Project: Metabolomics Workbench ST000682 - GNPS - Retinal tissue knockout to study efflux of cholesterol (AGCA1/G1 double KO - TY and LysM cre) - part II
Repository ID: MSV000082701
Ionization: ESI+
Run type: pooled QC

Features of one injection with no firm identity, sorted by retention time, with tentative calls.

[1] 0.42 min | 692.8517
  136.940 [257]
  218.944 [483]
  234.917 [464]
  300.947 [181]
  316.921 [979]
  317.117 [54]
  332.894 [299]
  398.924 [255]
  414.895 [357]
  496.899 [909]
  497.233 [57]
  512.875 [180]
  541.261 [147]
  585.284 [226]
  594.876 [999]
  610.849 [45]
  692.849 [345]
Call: Likely inorganic or metal-containing ion. Confidence 0.80.

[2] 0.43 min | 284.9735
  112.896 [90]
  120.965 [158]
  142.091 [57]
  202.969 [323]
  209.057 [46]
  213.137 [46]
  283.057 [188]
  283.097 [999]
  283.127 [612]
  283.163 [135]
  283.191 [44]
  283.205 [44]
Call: Probably not a sample metabolite as such: salt cluster ion, C6H9O6Na3K+. A better scan would help confirm this. Confidence 0.88.

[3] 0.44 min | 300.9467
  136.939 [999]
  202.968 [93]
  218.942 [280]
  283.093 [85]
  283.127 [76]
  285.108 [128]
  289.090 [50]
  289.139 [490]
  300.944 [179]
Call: Probably not a sample metabolite as such: salt cluster ion, C4H9O8PNa2K+. Confidence 0.90.

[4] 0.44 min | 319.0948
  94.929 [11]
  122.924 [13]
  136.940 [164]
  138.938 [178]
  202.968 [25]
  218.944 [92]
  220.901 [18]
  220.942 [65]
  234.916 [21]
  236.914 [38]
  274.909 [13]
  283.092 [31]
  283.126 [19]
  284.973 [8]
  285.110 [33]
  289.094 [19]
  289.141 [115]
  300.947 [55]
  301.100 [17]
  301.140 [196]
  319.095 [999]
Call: Composition C15H20KO5+; not identified further. Another ion of the same compound would help confirm this.

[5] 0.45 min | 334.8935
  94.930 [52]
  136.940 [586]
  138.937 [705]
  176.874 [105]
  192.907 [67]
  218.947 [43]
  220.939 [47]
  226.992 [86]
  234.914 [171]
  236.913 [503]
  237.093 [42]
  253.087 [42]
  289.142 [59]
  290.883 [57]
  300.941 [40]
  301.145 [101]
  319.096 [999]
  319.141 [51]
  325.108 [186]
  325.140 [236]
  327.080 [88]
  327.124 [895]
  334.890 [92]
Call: Likely inorganic or metal-containing ion. Confidence 0.80.

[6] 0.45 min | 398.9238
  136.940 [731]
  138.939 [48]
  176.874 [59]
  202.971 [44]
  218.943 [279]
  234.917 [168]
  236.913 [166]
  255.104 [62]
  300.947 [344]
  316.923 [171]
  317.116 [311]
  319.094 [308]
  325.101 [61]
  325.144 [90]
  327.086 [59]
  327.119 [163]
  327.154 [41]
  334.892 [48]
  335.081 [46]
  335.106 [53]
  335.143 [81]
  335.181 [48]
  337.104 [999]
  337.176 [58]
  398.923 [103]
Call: Likely inorganic or metal-containing ion. Confidence 0.80.

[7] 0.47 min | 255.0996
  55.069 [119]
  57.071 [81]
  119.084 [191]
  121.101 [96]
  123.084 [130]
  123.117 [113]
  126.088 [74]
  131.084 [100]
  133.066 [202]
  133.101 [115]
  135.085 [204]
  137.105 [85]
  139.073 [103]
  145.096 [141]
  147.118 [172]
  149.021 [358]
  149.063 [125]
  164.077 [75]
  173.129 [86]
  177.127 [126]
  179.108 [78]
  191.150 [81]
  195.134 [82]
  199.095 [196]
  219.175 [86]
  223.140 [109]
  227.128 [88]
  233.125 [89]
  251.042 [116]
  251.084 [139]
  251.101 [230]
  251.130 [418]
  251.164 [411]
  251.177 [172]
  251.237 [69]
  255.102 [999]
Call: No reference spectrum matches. No formula scored well. Low-mass fragments fit 133.101 C10H13+, 121.101 C9H13+.

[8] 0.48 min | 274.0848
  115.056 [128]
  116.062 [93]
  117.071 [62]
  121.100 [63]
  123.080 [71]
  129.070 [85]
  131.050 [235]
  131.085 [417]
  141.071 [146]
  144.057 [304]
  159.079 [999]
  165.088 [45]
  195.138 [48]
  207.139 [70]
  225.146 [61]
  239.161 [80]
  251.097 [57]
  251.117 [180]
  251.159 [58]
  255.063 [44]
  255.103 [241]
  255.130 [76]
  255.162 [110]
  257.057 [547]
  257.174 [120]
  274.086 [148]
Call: Best ion formula, uncertain: C11H17NO5P+.

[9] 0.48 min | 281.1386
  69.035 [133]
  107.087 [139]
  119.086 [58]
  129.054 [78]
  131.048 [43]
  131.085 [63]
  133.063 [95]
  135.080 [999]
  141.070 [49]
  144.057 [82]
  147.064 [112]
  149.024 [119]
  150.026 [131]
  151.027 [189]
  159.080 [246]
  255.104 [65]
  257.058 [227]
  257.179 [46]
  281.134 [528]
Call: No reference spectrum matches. No formula scored well. Losses from the precursor: C6H10O4 to 135.080. Low-mass fragments fit 131.085 C10H11+, 119.086 C9H11+.

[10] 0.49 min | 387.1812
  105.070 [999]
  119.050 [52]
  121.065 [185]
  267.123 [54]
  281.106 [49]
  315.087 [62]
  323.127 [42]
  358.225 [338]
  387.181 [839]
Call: [M+H]+ of C22H26O6; best candidate, uncertain: Cc1ccc(C2OC3COC(c4ccc(C)cc4)OC3C(C(O)CO)O2)cc1. Confidence 0.61.
Fragment ions: 387.181 C22H27O6+ precursor; 323.127 C20H19O4+ (loss of C2H8O2); 315.087 C17H15O6+ (loss of C5H12); 267.123 C14H19O5+; 121.065 C8H9O+; 119.050 C8H7O+; 105.070 C8H9+
Candidates for C22H26O6 [M+H]+, with the chance of each: Cc1ccc(C2OC3COC(c4ccc(C)cc4)OC3C(C(O)CO)O2)cc1 (0.61); Cc1ccccc1C1OC2COC(c3ccccc3C)OC2C(C(O)CO)O1 (0.03); none of these (0.36)

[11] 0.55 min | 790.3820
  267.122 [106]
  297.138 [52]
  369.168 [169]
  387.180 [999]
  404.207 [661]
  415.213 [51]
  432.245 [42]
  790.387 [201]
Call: Best ion formula, uncertain: C44H56NO12+. Another ion of the same compound would help confirm this. Confidence 0.65.
Fragment ions: 790.387 C44H56NO12+ precursor; 432.245 C17H38NO11+; 415.213 C24H31O6+; 404.207 C22H30NO6+; 387.180 C22H27O6+; 369.168 C22H25O5+; 267.122 C14H19O5+

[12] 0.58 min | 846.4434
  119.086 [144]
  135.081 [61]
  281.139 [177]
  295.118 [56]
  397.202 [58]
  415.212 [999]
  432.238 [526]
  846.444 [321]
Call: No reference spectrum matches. No formula scored well. Low-mass fragments fit 135.081 C9H11O+, 119.086 C9H11+.

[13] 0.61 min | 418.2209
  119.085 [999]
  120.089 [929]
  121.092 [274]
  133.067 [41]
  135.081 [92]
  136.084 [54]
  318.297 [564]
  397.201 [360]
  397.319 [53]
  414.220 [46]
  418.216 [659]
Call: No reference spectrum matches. No formula scored well. Low-mass fragments fit 135.081 C9H11O+, 119.085 C9H11+.

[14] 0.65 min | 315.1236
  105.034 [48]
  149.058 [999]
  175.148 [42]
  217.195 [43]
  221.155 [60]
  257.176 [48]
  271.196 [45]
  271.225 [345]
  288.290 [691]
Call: Ion C18H19O5+, likely [M+H]+ of C18H18O5; structure open. Some main peaks are unassigned, so the spectrum may be mixed.

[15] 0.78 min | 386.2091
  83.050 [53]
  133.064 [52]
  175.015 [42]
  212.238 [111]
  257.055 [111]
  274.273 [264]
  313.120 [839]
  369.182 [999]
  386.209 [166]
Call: Best ion formula, uncertain: C19H33NO5P+. Confidence 0.57.
Fragment ions: 386.209 C19H33NO5P+ precursor; 369.182 C19H30O5P+ (loss of NH3); 313.120 C15H22O5P+ (loss of C4H11N); 212.238 C14H30N+; 175.015 C6H8O4P+; 133.064 C9H9O+; 83.050 C5H7O+
